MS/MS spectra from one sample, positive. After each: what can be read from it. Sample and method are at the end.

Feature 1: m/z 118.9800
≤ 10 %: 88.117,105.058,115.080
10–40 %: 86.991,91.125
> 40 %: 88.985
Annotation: Reads as inorganic or metal-containing ion. This scan alone may not settle the call. Confidence 0.78. Retention 10.9 min.

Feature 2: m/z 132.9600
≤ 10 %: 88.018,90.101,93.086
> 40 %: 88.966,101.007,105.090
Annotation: Reads as inorganic or metal-containing ion. This scan alone may not settle the call. Confidence 0.78. Retention 10.9 min.

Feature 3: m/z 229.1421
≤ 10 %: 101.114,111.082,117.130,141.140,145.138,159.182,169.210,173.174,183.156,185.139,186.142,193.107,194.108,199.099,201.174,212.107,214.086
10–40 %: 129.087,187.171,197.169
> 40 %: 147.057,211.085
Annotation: Best ion formula, uncertain: C12H21O4+. This scan alone may not settle the call. Some main peaks are unassigned, so the spectrum may be mixed. Retention 10.9 min.

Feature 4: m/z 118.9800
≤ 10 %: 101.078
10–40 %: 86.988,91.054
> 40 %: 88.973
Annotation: Reads as inorganic or metal-containing ion. This scan alone may not settle the call. Confidence 0.78. Retention 10.9 min.

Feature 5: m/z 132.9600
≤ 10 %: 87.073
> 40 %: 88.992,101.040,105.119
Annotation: Reads as inorganic or metal-containing ion. This scan alone may not settle the call. Confidence 0.78. Retention 10.9 min.

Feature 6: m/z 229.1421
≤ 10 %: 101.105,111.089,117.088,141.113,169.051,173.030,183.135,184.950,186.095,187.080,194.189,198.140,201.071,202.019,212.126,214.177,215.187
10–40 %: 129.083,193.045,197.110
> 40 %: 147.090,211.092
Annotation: Best ion formula, uncertain: C12H21O4+. This scan alone may not settle the call. Some main peaks are unassigned, so the spectrum may be mixed. Retention 10.9 min.

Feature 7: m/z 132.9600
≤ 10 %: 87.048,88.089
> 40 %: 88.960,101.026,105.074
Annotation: Reads as inorganic or metal-containing ion. This scan alone may not settle the call. Confidence 0.78. Retention 10.9 min.

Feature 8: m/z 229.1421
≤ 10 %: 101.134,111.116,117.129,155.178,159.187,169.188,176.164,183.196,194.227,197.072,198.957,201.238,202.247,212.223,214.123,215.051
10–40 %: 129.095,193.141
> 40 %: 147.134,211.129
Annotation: Best ion formula, uncertain: C12H21O4+. This scan alone may not settle the call. Retention 10.9 min.

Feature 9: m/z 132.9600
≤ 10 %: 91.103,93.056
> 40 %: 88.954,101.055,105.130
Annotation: Reads as inorganic or metal-containing ion. This scan alone may not settle the call. Confidence 0.78. Retention 11.0 min.

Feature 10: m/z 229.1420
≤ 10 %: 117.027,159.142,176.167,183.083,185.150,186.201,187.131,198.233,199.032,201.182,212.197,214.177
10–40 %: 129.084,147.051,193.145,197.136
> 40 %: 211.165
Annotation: Best ion formula, uncertain: C12H21O4+. This scan alone may not settle the call. Some main peaks are unassigned, so the spectrum may be mixed. Retention 11.0 min.

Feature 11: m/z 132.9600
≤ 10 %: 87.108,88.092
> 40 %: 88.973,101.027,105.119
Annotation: Reads as inorganic or metal-containing ion. This scan alone may not settle the call. Confidence 0.78. Retention 11.0 min.

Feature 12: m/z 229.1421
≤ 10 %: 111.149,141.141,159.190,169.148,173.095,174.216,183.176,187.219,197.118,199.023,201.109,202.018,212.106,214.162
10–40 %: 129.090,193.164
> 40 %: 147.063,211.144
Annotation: Best ion formula, uncertain: C12H21O4+. This scan alone may not settle the call. Some main peaks are unassigned, so the spectrum may be mixed. Retention 11.0 min.

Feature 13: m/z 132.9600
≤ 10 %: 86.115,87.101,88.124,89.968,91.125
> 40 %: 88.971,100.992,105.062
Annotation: Reads as inorganic or metal-containing ion. This scan alone may not settle the call. Confidence 0.78. Retention 11.0 min.

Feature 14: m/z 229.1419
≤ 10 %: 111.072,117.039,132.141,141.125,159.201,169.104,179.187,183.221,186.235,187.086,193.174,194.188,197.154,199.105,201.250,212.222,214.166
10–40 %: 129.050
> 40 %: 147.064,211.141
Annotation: Best ion formula, uncertain: C12H21O4+. This scan alone may not settle the call. Some main peaks are unassigned, so the spectrum may be mixed. Retention 11.0 min.

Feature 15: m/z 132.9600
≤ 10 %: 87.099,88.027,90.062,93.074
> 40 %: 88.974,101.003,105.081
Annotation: Reads as inorganic or metal-containing ion. This scan alone may not settle the call. Confidence 0.78. Retention 11.0 min.

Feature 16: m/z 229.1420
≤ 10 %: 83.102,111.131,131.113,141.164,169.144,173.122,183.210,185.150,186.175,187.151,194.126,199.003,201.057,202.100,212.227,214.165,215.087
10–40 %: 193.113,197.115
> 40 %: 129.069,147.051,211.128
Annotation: Best ion formula, uncertain: C12H21O4+. This scan alone may not settle the call. Retention 11.0 min.

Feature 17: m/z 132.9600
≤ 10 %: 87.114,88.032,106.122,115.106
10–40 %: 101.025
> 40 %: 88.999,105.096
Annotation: Reads as inorganic or metal-containing ion. This scan alone may not settle the call. Confidence 0.78. Retention 11.0 min.

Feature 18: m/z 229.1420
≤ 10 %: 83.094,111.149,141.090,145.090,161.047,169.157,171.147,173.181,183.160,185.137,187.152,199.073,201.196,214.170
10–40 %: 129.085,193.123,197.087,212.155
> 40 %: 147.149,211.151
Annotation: Best ion formula, uncertain: C12H21O4+. This scan alone may not settle the call. Some main peaks are unassigned, so the spectrum may be mixed. Retention 11.0 min.

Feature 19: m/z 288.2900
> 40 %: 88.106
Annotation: Best ion formula, uncertain: C17H38NO2+. Some main peaks are unassigned, so the spectrum may be mixed. Retention 11.0 min.

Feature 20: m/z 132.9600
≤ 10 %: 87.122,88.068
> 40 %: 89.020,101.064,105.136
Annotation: Reads as inorganic or metal-containing ion. This scan alone may not settle the call. Confidence 0.78. Retention 11.0 min.

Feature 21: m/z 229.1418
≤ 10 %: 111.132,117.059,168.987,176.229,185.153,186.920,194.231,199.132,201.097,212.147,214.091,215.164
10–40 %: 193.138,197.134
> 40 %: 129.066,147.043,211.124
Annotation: Best ion formula, uncertain: C12H21O4+. This scan alone may not settle the call. Some main peaks are unassigned, so the spectrum may be mixed. Retention 11.0 min.

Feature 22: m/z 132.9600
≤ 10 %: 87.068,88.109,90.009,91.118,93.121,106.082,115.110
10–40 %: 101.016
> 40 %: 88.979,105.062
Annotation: Reads as inorganic or metal-containing ion. This scan alone may not settle the call. Confidence 0.78. Retention 11.0 min.

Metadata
Sample origin: Homo sapiens
Mass spectrometer: LTQ Orbitrap Velos (Thermo Scientific)
Study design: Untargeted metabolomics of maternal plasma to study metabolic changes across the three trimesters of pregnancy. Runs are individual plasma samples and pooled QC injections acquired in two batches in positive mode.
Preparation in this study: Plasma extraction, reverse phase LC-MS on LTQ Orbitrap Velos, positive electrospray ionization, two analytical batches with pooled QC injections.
Sample metadata: material: maternal plasma
Dataset: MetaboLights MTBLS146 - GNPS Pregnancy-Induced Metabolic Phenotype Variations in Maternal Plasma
